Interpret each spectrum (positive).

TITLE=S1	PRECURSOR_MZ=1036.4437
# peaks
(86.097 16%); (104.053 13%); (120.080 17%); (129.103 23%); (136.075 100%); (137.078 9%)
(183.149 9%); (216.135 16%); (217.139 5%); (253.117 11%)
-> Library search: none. Formula: undetermined. By mass alone: 120.080 C8H10N+, 86.097 C5H12N+. Commonly read as 120.080 (phenylalanine immonium), 86.097 (leucine or isoleucine immonium), though other structures fit. tR 5.4 min.

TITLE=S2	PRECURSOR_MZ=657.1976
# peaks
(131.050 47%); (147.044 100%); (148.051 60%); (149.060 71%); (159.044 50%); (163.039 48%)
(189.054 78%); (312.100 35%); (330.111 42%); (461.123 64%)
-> Likely formula C36H32O12 ([M+H]+, ion C36H33O12+). tR 5.3 min.
Peak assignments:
131.050 C9H7O+
147.044 C9H7O2+
148.051 C9H8O2+•
149.060 C9H9O2+
159.044 C10H7O2+
163.039 C9H7O3+
189.054 C11H9O3+
312.100 C18H16O5+•
330.111 C18H18O6+•
461.123 C26H21O8+

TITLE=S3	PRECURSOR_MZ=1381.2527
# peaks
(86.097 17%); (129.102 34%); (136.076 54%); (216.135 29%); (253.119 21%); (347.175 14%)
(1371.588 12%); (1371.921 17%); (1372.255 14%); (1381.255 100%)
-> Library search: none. Formula: undetermined. By mass alone: 86.097 C5H12N+. Commonly read as 86.097 (leucine or isoleucine immonium), though other structures fit. tR 5.4 min.

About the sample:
Source given for the study: food metagenome
MS platform: maXis
Study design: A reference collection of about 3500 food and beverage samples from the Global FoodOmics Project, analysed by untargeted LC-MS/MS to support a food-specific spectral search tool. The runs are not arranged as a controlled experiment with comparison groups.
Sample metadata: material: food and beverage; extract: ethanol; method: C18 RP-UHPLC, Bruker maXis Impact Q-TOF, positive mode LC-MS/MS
Dataset: Global Foodomics dataset 3500
Keywords: food
Accession: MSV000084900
